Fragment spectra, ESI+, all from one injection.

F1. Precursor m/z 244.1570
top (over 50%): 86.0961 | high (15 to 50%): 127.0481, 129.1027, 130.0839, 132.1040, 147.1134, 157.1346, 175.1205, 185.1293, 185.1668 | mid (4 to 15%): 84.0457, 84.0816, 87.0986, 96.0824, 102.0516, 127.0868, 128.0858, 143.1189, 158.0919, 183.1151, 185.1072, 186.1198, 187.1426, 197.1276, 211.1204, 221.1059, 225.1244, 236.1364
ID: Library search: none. No confident formula. Small ions: 86.0961 C5H12N+, 84.0816 C5H10N+, 84.0457 C4H6NO+. Commonly read as 86.0961 (leucine or isoleucine immonium), though other structures fit. Retention time: 1.6 min.

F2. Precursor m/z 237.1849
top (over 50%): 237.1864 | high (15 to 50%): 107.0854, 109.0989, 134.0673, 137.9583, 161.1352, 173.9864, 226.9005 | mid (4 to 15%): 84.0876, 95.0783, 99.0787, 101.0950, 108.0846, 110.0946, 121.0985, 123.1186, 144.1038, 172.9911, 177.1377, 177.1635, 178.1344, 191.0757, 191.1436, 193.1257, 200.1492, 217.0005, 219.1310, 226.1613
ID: Tentative composition C15H25O2+. Some main peaks are unassigned, so the spectrum may be mixed. Retention time: 4.7 min.

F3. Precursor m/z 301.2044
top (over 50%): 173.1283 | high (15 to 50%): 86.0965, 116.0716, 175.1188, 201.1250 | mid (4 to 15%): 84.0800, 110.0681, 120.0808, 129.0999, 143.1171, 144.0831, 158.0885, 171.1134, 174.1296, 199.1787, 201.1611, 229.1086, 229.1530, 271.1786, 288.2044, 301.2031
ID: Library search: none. No confident formula. Small ions: 86.0965 C5H12N+. Commonly read as 86.0965 (leucine or isoleucine immonium), though other structures fit. Retention time: 2.9 min.

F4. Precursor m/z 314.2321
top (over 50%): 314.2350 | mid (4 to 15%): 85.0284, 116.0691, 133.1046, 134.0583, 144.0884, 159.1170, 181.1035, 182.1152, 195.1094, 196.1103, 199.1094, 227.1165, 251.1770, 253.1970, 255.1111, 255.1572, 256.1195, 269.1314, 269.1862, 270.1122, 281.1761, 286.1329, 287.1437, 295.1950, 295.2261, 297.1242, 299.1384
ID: Tentative composition C17H32NO4+. This scan alone may not settle the call. Retention time: 4.4 min.

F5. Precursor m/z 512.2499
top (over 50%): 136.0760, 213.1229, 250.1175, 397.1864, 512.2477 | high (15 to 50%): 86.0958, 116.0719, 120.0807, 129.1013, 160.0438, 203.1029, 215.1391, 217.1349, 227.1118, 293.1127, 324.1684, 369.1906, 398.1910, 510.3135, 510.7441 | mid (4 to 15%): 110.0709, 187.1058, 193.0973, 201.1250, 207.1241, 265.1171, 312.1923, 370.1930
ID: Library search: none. No confident formula. Small ions: 116.0719 C5H10NO2+, 86.0958 C5H12N+. Commonly read as 86.0958 (leucine or isoleucine immonium), though other structures fit. Retention time: 2.8 min.

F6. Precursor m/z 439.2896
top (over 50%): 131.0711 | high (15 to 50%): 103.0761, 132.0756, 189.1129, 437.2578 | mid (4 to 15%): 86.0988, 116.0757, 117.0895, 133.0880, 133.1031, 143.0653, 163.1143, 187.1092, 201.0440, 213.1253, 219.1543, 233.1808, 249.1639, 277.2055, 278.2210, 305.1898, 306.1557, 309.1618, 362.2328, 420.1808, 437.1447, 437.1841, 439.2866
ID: Tentative composition C21H43O9+. This ion alone may not settle the call. Estimated probability 0.71. Retention time: 4.7 min.
Annotated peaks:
103.0761 = C5H11O2+
117.0895 = C6H13O2+
131.0711 = C6H11O3+
189.1129 = C9H17O4+
213.1253 = C15H17O+
439.2866 = precursor

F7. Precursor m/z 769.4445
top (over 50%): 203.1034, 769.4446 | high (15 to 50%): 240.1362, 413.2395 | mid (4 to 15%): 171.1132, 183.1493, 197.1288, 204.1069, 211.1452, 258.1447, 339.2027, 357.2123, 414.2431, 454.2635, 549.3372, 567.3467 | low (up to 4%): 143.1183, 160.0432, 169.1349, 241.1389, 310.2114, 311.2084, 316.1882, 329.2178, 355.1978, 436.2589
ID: Tentative composition C35H61N8O11+. Estimated probability 0.69. Retention time: 2.8 min.
Annotated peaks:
143.1183 = C7H15N2O+
169.1349 = C9H17N2O+
171.1132 = C8H15N2O2+
183.1493 = C10H19N2O+
197.1288 = C10H17N2O2+
211.1452 = C11H19N2O2+
769.4446 = precursor

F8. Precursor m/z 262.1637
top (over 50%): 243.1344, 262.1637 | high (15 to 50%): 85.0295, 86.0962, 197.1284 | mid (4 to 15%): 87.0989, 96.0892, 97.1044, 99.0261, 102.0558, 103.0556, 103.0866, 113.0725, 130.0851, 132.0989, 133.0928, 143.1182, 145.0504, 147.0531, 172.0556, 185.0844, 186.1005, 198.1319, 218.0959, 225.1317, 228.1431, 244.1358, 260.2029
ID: Tentative composition C12H24NO5+. This scan alone may not settle the call. Retention time: 1.1 min.

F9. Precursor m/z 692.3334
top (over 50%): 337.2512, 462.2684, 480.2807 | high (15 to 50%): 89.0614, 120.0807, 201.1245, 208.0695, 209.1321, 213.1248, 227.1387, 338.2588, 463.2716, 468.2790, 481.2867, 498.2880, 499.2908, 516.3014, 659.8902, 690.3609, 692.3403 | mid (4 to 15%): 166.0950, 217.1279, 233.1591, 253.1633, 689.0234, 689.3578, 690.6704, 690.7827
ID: Ion C32H54NO13S+, likely [M+H]+ of C32H53NO13S; structure open. Likely class: Steroids and steroid derivatives. Estimated probability 0.79. Retention time: 4.1 min.
Candidates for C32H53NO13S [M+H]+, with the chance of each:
CC(CCC(=O)NCCS(=O)(=O)O)C1CCC2C3C(O)CC4CC(OC5OC(C(=O)O)C(O)C(O)C5O)CCC4(C)C3CC(O)C12C (in silico): 0.13
something else: 0.87
Annotated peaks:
120.0807 = C8H10N+
209.1321 = C16H17+
233.1591 = C12H25O2S+
337.2512 = C24H33O+

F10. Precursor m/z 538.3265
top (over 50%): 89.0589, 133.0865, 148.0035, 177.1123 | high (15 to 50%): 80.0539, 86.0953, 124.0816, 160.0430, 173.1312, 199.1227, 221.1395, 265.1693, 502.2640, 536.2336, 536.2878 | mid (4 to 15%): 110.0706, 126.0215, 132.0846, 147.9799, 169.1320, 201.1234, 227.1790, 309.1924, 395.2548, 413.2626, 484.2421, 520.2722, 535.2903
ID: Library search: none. No confident formula. Small ions: 89.0589 C4H9O2+, 86.0953 C5H12N+. Commonly read as 89.0589 (polyethylene glycol unit), 86.0953 (leucine or isoleucine immonium), though other structures fit. Retention time: 3.9 min.

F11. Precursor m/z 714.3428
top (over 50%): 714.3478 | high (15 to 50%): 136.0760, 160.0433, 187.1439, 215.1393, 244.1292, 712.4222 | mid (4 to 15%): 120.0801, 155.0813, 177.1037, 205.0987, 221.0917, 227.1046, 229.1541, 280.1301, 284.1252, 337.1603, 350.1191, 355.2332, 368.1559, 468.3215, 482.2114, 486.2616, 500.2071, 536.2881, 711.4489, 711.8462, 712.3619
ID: Ion C34H48N7O10+, likely [M+H]+ of C34H47N7O10; structure open. This scan alone may not settle the call. Estimated probability 0.82. Retention time: 3.1 min.
Annotated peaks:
120.0801 = C8H10N+
136.0760 = C8H10NO+
155.0813 = C7H11N2O2+
177.1037 = C10H13N2O+
187.1439 = C9H19N2O2+
205.0987 = C11H13N2O2+
215.1393 = C10H19N2O3+
221.0917 = C11H13N2O3+
229.1541 = C11H21N2O3+
714.3478 = precursor

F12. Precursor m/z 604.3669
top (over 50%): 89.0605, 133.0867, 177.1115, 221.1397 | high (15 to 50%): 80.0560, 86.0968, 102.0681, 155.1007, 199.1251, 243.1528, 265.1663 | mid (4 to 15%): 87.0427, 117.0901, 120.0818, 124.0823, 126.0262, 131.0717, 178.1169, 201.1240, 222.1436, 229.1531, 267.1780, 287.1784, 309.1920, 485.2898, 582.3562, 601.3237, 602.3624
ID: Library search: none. No confident formula. Small ions: 89.0605 C4H9O2+, 87.0427 C4H7O2+, 86.0968 C5H12N+. Commonly read as 89.0605 (polyethylene glycol unit), 86.0968 (leucine or isoleucine immonium), though other structures fit. Retention time: 4.0 min.

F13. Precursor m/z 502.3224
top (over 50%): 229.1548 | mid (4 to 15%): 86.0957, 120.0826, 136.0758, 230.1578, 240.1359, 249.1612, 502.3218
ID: Ion C23H44N5O7+, likely [M+H]+ of C23H43N5O7; structure open. This scan alone may not settle the call. Estimated probability 0.82. Retention time: 3.1 min.
Annotated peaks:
86.0957 = C5H12N+
136.0758 = C8H10NO+
229.1548 = C11H21N2O3+
502.3218 = precursor

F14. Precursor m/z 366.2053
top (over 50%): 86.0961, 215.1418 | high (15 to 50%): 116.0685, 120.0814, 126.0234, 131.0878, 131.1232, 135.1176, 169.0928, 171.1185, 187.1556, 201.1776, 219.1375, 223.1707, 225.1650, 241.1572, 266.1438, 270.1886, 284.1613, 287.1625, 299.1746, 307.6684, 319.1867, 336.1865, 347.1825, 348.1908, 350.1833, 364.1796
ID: Tentative composition C18H28N3O5+. This spectrum alone may not be enough to confirm it. Estimated probability 0.70. Retention time: 3.8 min.
Candidates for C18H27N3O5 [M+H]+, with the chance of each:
Leu-Ser-Phe, CC(C)CC(N)C(=O)NC(CO)C(=O)NC(Cc1ccccc1)C(=O)O: 0.20
Ile-Ser-Phe, CCC(C)C(N)C(=O)NC(CO)C(=O)NC(Cc1ccccc1)C(=O)O: 0.06
something else: 0.74
Annotated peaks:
86.0961 = C5H12N+
120.0814 = C8H10N+
135.1176 = C10H15+
215.1418 = C15H19O+ (C3H9N3O4 lost)
219.1375 = C14H19O2+ (C4H9N3O3 lost)
223.1707 = C14H23O2+ (C4H5N3O3 lost)
225.1650 = C17H21+ (CH7N3O5 lost)
241.1572 = C17H21O+ (CH7N3O4 lost)
348.1908 = C18H26N3O4+ (H2O lost)

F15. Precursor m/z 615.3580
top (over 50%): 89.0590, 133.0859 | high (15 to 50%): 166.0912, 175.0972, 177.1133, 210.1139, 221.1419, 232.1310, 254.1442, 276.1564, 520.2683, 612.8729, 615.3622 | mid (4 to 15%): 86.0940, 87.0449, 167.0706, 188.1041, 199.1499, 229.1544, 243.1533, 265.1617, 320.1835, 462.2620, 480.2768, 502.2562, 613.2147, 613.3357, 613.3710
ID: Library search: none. No confident formula. Small ions: 89.0590 C4H9O2+, 87.0449 C4H7O2+. Commonly read as 89.0590 (polyethylene glycol unit), though other structures fit. Retention time: 4.0 min.

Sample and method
Sample origin: Mus musculus
Mass spectrometer: maXis
Preparation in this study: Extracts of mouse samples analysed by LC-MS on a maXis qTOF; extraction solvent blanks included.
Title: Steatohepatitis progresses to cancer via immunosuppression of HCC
Tags: HCC, NAFLD, NASH
